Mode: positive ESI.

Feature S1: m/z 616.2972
120.080: 16 (C8H10N+); 183.148: 5 (C10H19N2O+); 229.154: 100 (C11H21N2O3+); 230.157: 12; 376.221: 4
Likely formula C30H41N5O9 ([M+H]+, ion C30H42N5O9+). RT 352 s.
Candidates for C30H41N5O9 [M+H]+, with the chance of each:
CCC(C)C(NC(=O)C1CCCN1C(=O)C(Cc1ccccc1)NC(=O)C(CCC(=O)O)NC(=O)C1CCC(=O)N1)C(=O)O (in silico) (7%)
CC(C)CC(NC(=O)C1CCCN1C(=O)C(Cc1ccccc1)NC(=O)C(CCC(=O)O)NC(=O)C1CCC(=O)N1)C(=O)O (in silico) (4%)
not listed (89%)

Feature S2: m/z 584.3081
98.097: 3; 120.080: 25 (C8H10N+); 121.085: 5; 137.071: 4 (C7H9N2O+); 155.079: 8; 165.069: 4; 181.094: 7; 183.076: 5 (C8H11N2O3+); 183.113: 3; 183.148: 16 (C10H19N2O+)
197.162: 8; 209.089: 8; 217.133: 5 (C13H17N2O+); 221.128: 4 (C12H17N2O2+); 225.159: 3; 229.153: 100 (C11H21N2O3+); 230.116: 3; 230.159: 10; 245.131: 6 (C19H17+); 248.103: 8 (C12H14N3O3+)
263.137: 23 (C14H19N2O3+); 266.114: 4; 282.092: 3; 318.108: 4 (C15H16N3O5+); 356.159: 3; 360.191: 20 (C19H26N3O4+); 361.192: 4; 376.221: 9 (C20H30N3O4+); 468.194: 5; 581.281: 5
582.269: 5
Likely formula C30H41N5O7 ([M+H]+, ion C30H42N5O7+). Class: Polypeptides. RT 352 s.

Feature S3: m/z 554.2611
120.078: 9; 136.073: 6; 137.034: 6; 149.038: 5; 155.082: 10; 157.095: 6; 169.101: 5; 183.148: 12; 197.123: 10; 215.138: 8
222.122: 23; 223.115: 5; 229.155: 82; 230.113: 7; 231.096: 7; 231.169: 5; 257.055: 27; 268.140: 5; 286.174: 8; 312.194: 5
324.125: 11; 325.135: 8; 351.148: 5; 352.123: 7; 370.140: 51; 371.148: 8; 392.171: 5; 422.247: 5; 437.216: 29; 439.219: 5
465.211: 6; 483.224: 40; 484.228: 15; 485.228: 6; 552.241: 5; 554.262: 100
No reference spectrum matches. Formula: undetermined. Small ions: 169.101 C13H13+. RT 354 s.

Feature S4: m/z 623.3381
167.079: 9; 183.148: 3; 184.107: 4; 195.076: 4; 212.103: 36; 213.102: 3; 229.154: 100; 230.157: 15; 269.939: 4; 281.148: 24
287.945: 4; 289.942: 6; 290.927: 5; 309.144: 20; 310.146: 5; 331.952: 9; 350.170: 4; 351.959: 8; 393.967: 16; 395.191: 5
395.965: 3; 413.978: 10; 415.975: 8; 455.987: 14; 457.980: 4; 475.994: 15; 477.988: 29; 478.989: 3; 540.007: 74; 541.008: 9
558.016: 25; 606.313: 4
Best ion formula, uncertain: C29H47N6O9+. Another ion of the same compound would help confirm this. RT 354 s.

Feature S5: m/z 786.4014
112.041: 5; 136.075: 6 (C8H10NO+); 141.100: 5; 183.145: 5; 199.107: 24 (C9H15N2O3+); 212.102: 8 (C9H14N3O3+); 213.125: 7; 215.138: 11 (C10H19N2O3+); 217.130: 23 (C8H17N4O3+); 227.103: 52
228.102: 6 (C14H14NO2+); 229.121: 14 (C15H17O2+); 229.153: 21 (C11H21N2O3+); 230.113: 12; 230.169: 6; 244.131: 11 (C11H14N7+); 245.117: 19 (C15H17O3+); 247.124: 8; 272.158: 5; 274.090: 6 (C11H16NO7+)
296.159: 19; 326.175: 7 (C20H24NO3+); 344.181: 100; 345.184: 24; 346.187: 7; 397.231: 6; 405.150: 6; 417.185: 5; 425.218: 5; 440.210: 5
443.221: 10; 471.220: 5; 540.263: 6; 583.337: 6 (C33H47N2O7+); 588.301: 25 (C29H42N5O8+); 589.300: 6
Likely formula C38H55N7O11 ([M+H]+, ion C38H56N7O11+). RT 360 s.

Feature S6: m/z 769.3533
167.083: 3; 183.150: 3; 184.108: 3; 187.112: 2; 189.094: 3 (C4H14N4NaO3+); 197.128: 3; 211.140: 3; 212.106: 3 (C14H14NO+); 213.086: 3; 213.128: 4 (C15H17O+)
215.134: 6; 226.156: 2; 229.154: 21 (C11H21N2O3+); 230.109: 5; 230.156: 5; 231.096: 2; 244.124: 4; 262.126: 2; 263.132: 2 (C7H20N4NaO5+); 279.137: 2
326.203: 3; 351.162: 3; 355.156: 2; 379.136: 2; 398.168: 3; 412.181: 3; 433.181: 3; 440.254: 5; 455.224: 3; 509.231: 3
534.219: 4; 535.217: 3; 626.291: 5 (C33H41N5NaO6+); 672.296: 11 (C34H43N5NaO8+ (C5H7NO lost)); 673.299: 6; 769.354: 100 (C39H50N6NaO9+ (precursor))
Likely formula C39H50N6O9 ([M+Na]+, ion C39H50N6NaO9+). Another ion of the same compound would help confirm this. RT 360 s.

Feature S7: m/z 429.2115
102.050: 9; 125.070: 25 (C6H9N2O+); 126.087: 11; 130.066: 28; 132.080: 43 (C9H10N+); 139.049: 18 (C6H7N2O2+); 144.076: 13 (C5H10N3O2+); 148.063: 8; 153.061: 16; 158.083: 19 (C10H10N2+•)
159.091: 89 (C10H11N2+); 160.090: 15; 169.074: 13; 170.062: 13; 170.082: 11; 171.088: 15; 187.085: 100 (C11H11N2O+); 188.078: 15; 210.136: 8; 215.079: 8
217.125: 11; 225.101: 81 (C14H13N2O+); 226.109: 17 (C14H14N2O+•); 227.099: 10; 227.153: 11 (C15H19N2+); 228.150: 10; 237.153: 9; 241.133: 8 (C15H17N2O+); 252.116: 21; 270.122: 98 (C15H16N3O2+)
271.127: 37; 280.102: 26; 298.117: 15 (C16H16N3O3+); 298.172: 8; 299.172: 10; 301.153: 17 (C17H21N2O3+)
Likely formula C22H28N4O5 ([M+H]+, ion C22H29N4O5+). RT 363 s.
Candidates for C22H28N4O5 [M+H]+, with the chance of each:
CC(C)CC(NC(=O)C(Cc1c[nH]c2ccccc12)NC(=O)C1CCC(=O)N1)C(=O)O (in silico) (8%)
CCC(C)C(NC(=O)C(Cc1c[nH]c2ccccc12)NC(=O)C1CCC(=O)N1)C(=O)O (in silico) (4%)
not listed (88%)

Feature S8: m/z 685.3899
155.083: 4; 166.088: 2; 171.077: 2; 183.148: 4 (C10H19N2O+); 185.095: 2 (C13H13O+); 189.084: 2 (C5H14N2NaO4+); 212.105: 2; 212.150: 2 (C9H18N5O+); 228.100: 2; 229.114: 2
229.156: 6 (C14H22NaO+); 230.115: 4 (C12H17NNaO2+); 243.143: 2; 244.127: 8; 245.129: 5; 255.085: 2; 268.168: 2 (C18H22NO+); 302.160: 2; 312.129: 2; 329.179: 2
340.176: 2; 364.210: 2; 376.234: 2; 428.213: 2; 459.222: 9; 460.221: 3; 526.295: 4; 527.305: 3; 554.306: 2; 571.332: 2
572.303: 36; 573.310: 12 (C29H46N2NaO8+); 574.308: 2; 622.031: 4; 683.304: 2; 685.390: 100 (C33H54N6NaO8+ (precursor))
Likely formula C33H54N6O8 ([M+Na]+, ion C33H54N6NaO8+). Class: Polypeptides. Another ion of the same compound would help confirm this. RT 366 s.

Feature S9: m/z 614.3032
102.053: 13; 116.068: 5; 120.080: 4; 136.072: 5; 166.058: 4; 183.148: 45 (C10H19N2O+); 184.149: 4; 185.091: 4 (C8H13N2O3+); 194.055: 9 (C8H8N3O3+); 197.126: 28 (C8H15N5O+•)
198.134: 5 (C8H16N5O+); 211.143: 46 (C11H19N2O2+); 212.103: 6 (C9H14N3O3+); 212.144: 6; 213.087: 8 (C9H13N2O4+); 215.140: 6; 225.121: 9; 229.154: 19 (C11H21N2O3+); 230.113: 4 (C9H16N3O4+); 231.094: 7 (C4H15N4O7+)
239.094: 4; 241.080: 12 (C10H13N2O5+); 243.132: 21; 244.128: 4 (C10H18N3O4+); 245.124: 4 (C9H17N4O4+); 259.090: 12; 260.094: 4; 261.135: 100; 262.134: 21; 263.138: 8
289.129: 42; 290.130: 5; 326.166: 4; 326.208: 20; 354.165: 10 (C16H24N3O6+); 386.185: 7 (C12H28N5O9+)
Best ion formula, uncertain: C27H44N5O11+. A better scan would help confirm this. RT 366 s.

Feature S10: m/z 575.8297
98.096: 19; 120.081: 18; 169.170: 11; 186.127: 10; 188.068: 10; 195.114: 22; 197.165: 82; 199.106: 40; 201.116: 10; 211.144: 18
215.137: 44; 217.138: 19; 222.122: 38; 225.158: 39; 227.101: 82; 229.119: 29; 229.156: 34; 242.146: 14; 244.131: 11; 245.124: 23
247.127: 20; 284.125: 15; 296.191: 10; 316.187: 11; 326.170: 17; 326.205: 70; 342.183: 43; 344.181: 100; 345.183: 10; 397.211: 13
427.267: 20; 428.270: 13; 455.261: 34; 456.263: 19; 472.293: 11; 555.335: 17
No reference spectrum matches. Formula: undetermined. Small ions: 169.170 C10H21N2+, 120.081 C8H10N+, 98.096 C6H12N+. RT 368 s.

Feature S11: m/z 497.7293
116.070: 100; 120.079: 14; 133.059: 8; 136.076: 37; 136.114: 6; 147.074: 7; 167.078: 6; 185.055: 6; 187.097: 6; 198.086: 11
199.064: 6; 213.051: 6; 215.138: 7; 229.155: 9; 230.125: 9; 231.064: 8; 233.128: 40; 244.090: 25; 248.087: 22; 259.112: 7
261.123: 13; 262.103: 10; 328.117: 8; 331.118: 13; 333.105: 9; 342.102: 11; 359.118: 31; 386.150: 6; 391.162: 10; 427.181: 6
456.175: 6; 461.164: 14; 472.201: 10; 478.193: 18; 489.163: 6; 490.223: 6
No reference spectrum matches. Formula: undetermined. Small ions: 136.076 C8H10NO+, 116.070 C5H10NO2+. RT 373 s.

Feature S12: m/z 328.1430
143.060: 14 (C9H7N2+); 144.081: 4; 158.096: 7 (C11H12N+); 168.085: 5; 169.140: 4; 183.090: 28; 184.073: 8; 186.023: 3; 197.130: 5; 211.084: 12
212.090: 3; 227.105: 3; 259.123: 11 (C18H15N2+ (C3H3NO lost)); 270.112: 4; 283.115: 10; 284.122: 8; 285.134: 6; 287.110: 4; 288.116: 4; 300.148: 6 (C20H18N3+ (CO lost))
310.136: 4; 311.120: 9; 312.108: 7; 313.120: 100 (C20H15N3O+•); 314.121: 22; 328.145: 37 (C21H18N3O+ (precursor))
Best ion formula, uncertain: C21H18N3O+. A better scan would help confirm this. RT 374 s.

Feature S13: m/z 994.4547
229.150: 7; 233.126: 36; 244.091: 6 (C9H14N3O5+); 244.128: 9 (C10H18N3O4+); 248.088: 10; 261.123: 82 (C14H17N2O3+); 262.126: 13; 274.092: 8; 279.136: 12; 331.124: 7
359.116: 24; 376.186: 100; 377.184: 30; 427.180: 13; 460.184: 6; 478.192: 10; 479.191: 7; 488.167: 11; 489.270: 23; 490.280: 6
504.242: 7; 506.187: 25; 507.196: 10; 573.256: 8; 574.253: 9; 591.277: 28; 592.283: 9; 601.260: 11; 602.245: 11; 619.268: 62
620.272: 16; 716.310: 7; 851.397: 8; 879.391: 14; 880.398: 13; 994.453: 24 (C47H64N9O15+ (precursor))
Best ion formula, uncertain: C47H64N9O15+. RT 375 s.

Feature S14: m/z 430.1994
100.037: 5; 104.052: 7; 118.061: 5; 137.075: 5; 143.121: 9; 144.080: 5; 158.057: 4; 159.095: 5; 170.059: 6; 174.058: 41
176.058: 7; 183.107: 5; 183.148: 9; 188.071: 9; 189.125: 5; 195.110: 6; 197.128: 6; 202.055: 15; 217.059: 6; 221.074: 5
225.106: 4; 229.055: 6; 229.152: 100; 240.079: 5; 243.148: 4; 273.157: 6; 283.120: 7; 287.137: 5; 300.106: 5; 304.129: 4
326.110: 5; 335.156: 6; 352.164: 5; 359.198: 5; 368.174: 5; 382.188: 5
Best ion formula, uncertain: C19H32N3O6S+. A better scan would help confirm this. Much of the strong signal is not assigned to this ion. RT 375 s.

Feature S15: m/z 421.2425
95.062: 4; 120.082: 7; 130.050: 4; 151.122: 75 (C9H15N2+); 152.124: 13; 179.117: 25 (C10H15N2O+); 207.112: 100 (C11H15N2O2+); 208.114: 18; 215.137: 45 (C10H19N2O3+); 216.137: 4
Likely formula C21H32N4O5 ([M+H]+, ion C21H33N4O5+). Class: Carboxylic acids and derivatives. RT 381 s.

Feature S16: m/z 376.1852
103.055: 13 (C8H7+); 113.111: 7; 119.084: 5 (C9H11+); 120.079: 35 (C8H10N+); 130.062: 6; 136.077: 6; 141.100: 27; 146.093: 5 (C5H12N3O2+); 149.048: 4; 164.073: 5
166.100: 8; 169.096: 12 (C8H13N2O2+); 170.059: 100 (C11H8NO+); 171.062: 21; 172.072: 4 (C6H10N3O3+); 175.090: 5; 183.089: 7; 184.073: 8; 197.135: 4; 201.128: 4 (C14H17O+)
202.978: 6; 203.087: 7; 211.106: 37 (C10H15N2O3+); 212.110: 9; 215.072: 5; 218.091: 6 (C11H12N3O2+); 223.033: 6 (C9H7N2O5+); 228.035: 5; 230.089: 5; 252.116: 5
259.174: 7; 274.145: 5; 285.149: 4 (C18H21O3+ (CH5N3O2 lost))
Likely formula C19H25N3O5 ([M+H]+, ion C19H26N3O5+). RT 381 s.
Candidates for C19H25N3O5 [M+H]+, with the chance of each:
CC(C)CC1NC(=O)C(CC(=O)NC(Cc2ccccc2)C(=O)O)NC1=O (in silico) (16%)
not listed (84%)

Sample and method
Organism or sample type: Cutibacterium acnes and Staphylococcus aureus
Mass spectrometer: maXis
Study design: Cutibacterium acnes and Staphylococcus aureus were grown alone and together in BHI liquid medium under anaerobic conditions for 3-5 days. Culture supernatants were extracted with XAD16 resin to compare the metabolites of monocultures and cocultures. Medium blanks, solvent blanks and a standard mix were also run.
Sample: method: C18 reversed phase, ESI positive, maXis Q-TOF; material: culture supernatant XAD16 extract; setting: anaerobic culture; medium: BHI liquid medium; treatment: coculture; strain: KPA171202 and JE2
Title: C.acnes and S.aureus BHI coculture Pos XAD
